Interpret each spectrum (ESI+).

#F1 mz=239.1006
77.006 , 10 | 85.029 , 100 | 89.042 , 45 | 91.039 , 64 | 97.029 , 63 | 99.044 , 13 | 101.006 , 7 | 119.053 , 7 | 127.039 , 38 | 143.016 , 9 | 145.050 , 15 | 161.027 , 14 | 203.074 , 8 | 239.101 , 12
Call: Fragments with one fitting formula: 145.050 C6H9O4+, 127.039 C6H7O3+, 99.044 C5H7O2+, 97.029 C5H5O2+, 91.039 C3H7O3+, 85.029 C4H5O2+. Eluted at 0.9 min.

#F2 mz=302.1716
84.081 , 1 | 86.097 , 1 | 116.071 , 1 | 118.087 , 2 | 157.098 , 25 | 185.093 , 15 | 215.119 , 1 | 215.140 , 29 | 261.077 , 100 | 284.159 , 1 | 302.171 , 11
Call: The ion is C13H24N3O5+. A better scan would help confirm this. Some main peaks are unassigned, so the spectrum may be mixed. Eluted at 0.9 min.

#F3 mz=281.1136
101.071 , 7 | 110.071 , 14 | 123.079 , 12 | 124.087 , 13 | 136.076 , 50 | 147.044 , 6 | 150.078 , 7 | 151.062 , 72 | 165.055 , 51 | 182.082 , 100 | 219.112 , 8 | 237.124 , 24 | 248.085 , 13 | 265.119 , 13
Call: Ion C13H17N2O5+, likely [M+H]+ of C13H16N2O5; structure open. (p = 0.74). Eluted at 0.9 min.
Possible structures for C13H16N2O5 [M+H]+ (probability): CC(=O)NCC(=O)NC(Cc1ccc(O)cc1)C(=O)O, p=0.40; not listed, p=0.60
Fragment ions: 237.124: C12H17N2O3+ (loss of CO2); 219.112: C12H15N2O2+ (loss of CH2O3); 182.082: C9H12NO3+ (loss of C4H5NO2); 165.055: C9H9O3+; 147.044: C9H7O2+; 136.076: C8H10NO+; 101.071: C4H9N2O+

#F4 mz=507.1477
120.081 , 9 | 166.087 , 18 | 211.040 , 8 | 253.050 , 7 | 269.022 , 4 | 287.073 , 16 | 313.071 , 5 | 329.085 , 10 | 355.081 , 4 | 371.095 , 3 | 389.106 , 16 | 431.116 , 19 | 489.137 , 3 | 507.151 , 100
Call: Mass differences fit H2O to 489.137. Fragments with one fitting formula: 166.087 C9H12NO2+, 120.081 C8H10N+. Possible markers: 120.081 (phenylalanine immonium). Eluted at 0.9 min.

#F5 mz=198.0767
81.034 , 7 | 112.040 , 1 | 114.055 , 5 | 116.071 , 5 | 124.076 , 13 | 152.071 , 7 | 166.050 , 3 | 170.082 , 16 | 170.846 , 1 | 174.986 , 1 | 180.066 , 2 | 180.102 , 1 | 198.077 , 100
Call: Likely Succinyl-L-proline, O=C(O)CCC(=O)N1CCCC1C(=O)O (C9H13NO5, [M+H-H2O]+). (p = 0.79). Eluted at 0.9 min.
Possible structures for C9H13NO5 [M+H-H2O]+ (probability): Succinyl-L-proline, O=C(O)CCC(=O)N1CCCC1C(=O)O, p=0.79; not listed, p=0.21
Fragment ions: 198.077: precursor; 180.066: C9H10NO3+ (loss of H2O); 170.082: C8H12NO3+ (loss of CO); 166.050: C8H8NO3+ (loss of CH4O); 152.071: C8H10NO2+ (loss of CH2O2); 124.076: C7H10NO+ (loss of C2H2O3); 116.071: C5H10NO2+ from *N1CCCC1C(=O)O; 114.055: C5H8NO2+ from *N1CCCC1C(=O)O; 112.040: C5H6NO2+ (loss of C4H6O2); 81.034: C5H5O+

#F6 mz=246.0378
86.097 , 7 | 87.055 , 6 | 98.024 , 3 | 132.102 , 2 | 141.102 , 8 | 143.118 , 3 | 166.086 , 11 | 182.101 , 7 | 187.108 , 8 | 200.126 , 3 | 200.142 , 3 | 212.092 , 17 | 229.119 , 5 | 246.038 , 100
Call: Fragments with one fitting formula: 98.024 C4H4NO2+, 87.055 C3H7N2O+. Eluted at 0.9 min.

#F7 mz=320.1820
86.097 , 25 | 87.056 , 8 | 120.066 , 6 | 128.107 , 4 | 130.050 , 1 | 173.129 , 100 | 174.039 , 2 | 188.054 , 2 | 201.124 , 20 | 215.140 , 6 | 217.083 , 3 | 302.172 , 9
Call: Ion C13H26N3O6+, likely [M+H]+ of C13H25N3O6; structure open. Likely class: Polypeptides. (p = 0.98). Eluted at 0.9 min.
Possible structures for C13H25N3O6 [M+H]+ (probability): Ser-Ile-Thr, CCC(C)C(NC(=O)C(N)CO)C(=O)NC(C(=O)O)C(C)O, p=0.30; Ser-Leu-Thr, CC(C)CC(NC(=O)C(N)CO)C(=O)NC(C(=O)O)C(C)O, p=0.07; not listed, p=0.63
Fragment ions: 302.172: C13H24N3O5+ (loss of H2O); 215.140: C10H19N2O3+; 201.124: C9H17N2O3+; 173.129: C8H17N2O2+; 120.066: C4H10NO3+; 87.056: C3H7N2O+; 86.097: C5H12N+

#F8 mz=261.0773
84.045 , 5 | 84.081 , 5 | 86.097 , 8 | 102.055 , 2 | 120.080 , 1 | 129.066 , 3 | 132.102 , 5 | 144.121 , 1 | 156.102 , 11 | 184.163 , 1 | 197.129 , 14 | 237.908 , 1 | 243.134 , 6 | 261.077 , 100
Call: Fragments with one fitting formula: 156.102 C8H14NO2+, 120.080 C8H10N+, 84.081 C5H10N+. Possible markers: 84.081 (lysine or pipecolate immonium). Eluted at 1.0 min.

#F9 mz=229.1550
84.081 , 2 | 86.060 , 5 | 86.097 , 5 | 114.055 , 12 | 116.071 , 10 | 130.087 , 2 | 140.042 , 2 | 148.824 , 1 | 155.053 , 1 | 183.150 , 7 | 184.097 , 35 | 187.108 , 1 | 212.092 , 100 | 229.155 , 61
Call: Ion C11H21N2O3+, likely [M+H]+ of C11H20N2O3; structure open. Eluted at 1.1 min.

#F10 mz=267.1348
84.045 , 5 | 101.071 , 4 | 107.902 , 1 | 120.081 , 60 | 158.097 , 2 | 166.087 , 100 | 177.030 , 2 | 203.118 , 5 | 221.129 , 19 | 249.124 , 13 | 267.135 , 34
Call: Likely H-Thr-Phe-OH, CC(O)C(N)C(=O)NC(Cc1ccccc1)C(=O)O or a close isomer (C13H18N2O4, [M+H]+). (p = 0.86). Eluted at 1.8 min.
Possible structures for C13H18N2O4 [M+H]+ (probability): H-Thr-Phe-OH, CC(O)C(N)C(=O)NC(Cc1ccccc1)C(=O)O, p=0.86; not listed, p=0.14
Fragment ions: 267.135: precursor; 249.124: C13H17N2O3+ (loss of H2O); 221.129: C12H17N2O2+ (loss of CH2O2); 203.118: C12H15N2O+ (loss of CH2O2 + H2O); 166.087: C9H12NO2+; 120.081: C8H10N+; 84.045: C4H6NO+

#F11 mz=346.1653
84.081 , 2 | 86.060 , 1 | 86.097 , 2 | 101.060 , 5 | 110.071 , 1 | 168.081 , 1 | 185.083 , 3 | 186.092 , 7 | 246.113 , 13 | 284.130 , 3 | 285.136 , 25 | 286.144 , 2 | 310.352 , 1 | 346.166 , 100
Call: Ranked ion formulas (unconfirmed): C19H24NO5+ (score 0.81, explains 76%). Assuming C19H24NO5+: assigned ions: 286.144 C17H20NO3+, 246.113 C14H16NO3+, 186.092 C12H12NO+, 168.081 C12H10N+, 101.060 C5H9O2+, 86.097 C5H12N+, 86.060 C4H8NO+, 84.081 C5H10N+. Eluted at 2.0 min.

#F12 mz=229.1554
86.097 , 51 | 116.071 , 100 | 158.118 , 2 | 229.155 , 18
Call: Tentatively H-Ile-Pro-OH, CCC(C)C(N)C(=O)N1CCCC1C(=O)O or a related isomer (C11H20N2O3, [M+H]+). (p = 0.64). Eluted at 2.0 min.
Possible structures for C11H20N2O3 [M+H]+ (probability): H-Ile-Pro-OH, CCC(C)C(N)C(=O)N1CCCC1C(=O)O, p=0.38; Leucylproline, CC(C)CC(N)C(=O)N1CCCC1C(=O)O, p=0.19; not listed, p=0.43
Fragment ions: 229.155: precursor; 116.071: C5H10NO2+; 86.097: C5H12N+

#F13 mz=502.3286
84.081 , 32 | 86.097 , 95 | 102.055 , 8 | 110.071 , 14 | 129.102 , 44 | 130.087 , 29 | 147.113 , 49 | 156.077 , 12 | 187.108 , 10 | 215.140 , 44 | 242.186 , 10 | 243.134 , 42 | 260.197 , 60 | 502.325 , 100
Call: Ranked ion formulas (unconfirmed): C28H44N3O5+ (score 0.55, explains 95%). The first would be C28H43N3O5 as [M+H]+. Assuming C28H44N3O5+: assigned ions: 260.197 C12H26N3O3+, 243.134 C11H19N2O4+, 242.186 C12H24N3O2+, 215.140 C10H19N2O3+, 187.108 C8H15N2O3+, 156.077 C6H10N3O2+, 147.113 C6H15N2O2+, 130.087 C6H12NO2+, 129.102 C6H13N2O+, 110.071 C5H8N3+, 102.055 C4H8NO2+, 86.097 C5H12N+, 84.081 C5H10N+. Eluted at 2.0 min.

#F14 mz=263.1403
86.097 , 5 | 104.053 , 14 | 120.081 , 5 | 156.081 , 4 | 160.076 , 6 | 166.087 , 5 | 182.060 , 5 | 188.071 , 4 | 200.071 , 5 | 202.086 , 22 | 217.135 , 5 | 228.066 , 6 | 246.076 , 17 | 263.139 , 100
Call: Best ion formula, uncertain: C14H19N2O3+. A better scan would help confirm this. (p = 0.73). Eluted at 2.0 min.
Fragment ions: 263.139: precursor; 217.135: C13H17N2O+ (loss of CH2O2); 202.086: C12H12NO2+ (loss of C2H7NO); 200.071: C12H10NO2+ (loss of C2H9NO); 188.071: C11H10NO2+ (loss of C3H9NO); 182.060: C12H8NO+ (loss of C2H11NO2); 166.087: C9H12NO2+ (loss of C5H7NO); 160.076: C10H10NO+; 156.081: C11H10N+; 120.081: C8H10N+; 86.097: C5H12N+

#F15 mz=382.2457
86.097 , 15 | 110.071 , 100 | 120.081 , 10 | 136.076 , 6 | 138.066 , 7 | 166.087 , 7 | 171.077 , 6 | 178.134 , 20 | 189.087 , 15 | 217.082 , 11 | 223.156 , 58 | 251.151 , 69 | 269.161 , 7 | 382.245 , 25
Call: Tentatively CCC(C)C(NC(=O)C(NC(=O)C(N)Cc1cnc[nH]1)C(C)CC)C(=O)O or a related isomer (C18H31N5O4, [M+H]+). Likely class: Polypeptides. (p = 0.52). Eluted at 2.0 min.
Possible structures for C18H31N5O4 [M+H]+ (probability): CC(C)CC(NC(=O)C(CC(C)C)NC(=O)C(N)Cc1cnc[nH]1)C(=O)O, p=0.16; CCC(C)C(NC(=O)C(CC(C)C)NC(=O)C(N)Cc1cnc[nH]1)C(=O)O, p=0.08; CCC(C)C(NC(=O)C(NC(=O)C(N)Cc1cnc[nH]1)C(C)CC)C(=O)O, p=0.08; CCC(C)C(NC(=O)C(N)Cc1cnc[nH]1)C(=O)NC(CC(C)C)C(=O)O, p=0.06; not listed, p=0.62
Fragment ions: 382.245: precursor; 269.161: C12H21N4O3+; 251.151: C12H19N4O2+; 223.156: C11H19N4O+; 189.087: C7H13N2O4+; 178.134: C10H16N3+; 171.077: C7H11N2O3+; 166.087: C9H12NO2+; 138.066: C6H8N3O+; 136.076: C8H10NO+; 120.081: C8H10N+; 110.071: C5H8N3+; 86.097: C5H12N+

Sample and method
Species: Mus musculus
MS platform: Q Exactive
Preparation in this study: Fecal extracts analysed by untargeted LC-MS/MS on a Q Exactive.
Medium: normal chow diet
Treatment: vehicle
Material: feces
Data set: BSH diet mouse fecal QE
Tags: bile, bile salt hydrolase, diet, fecal
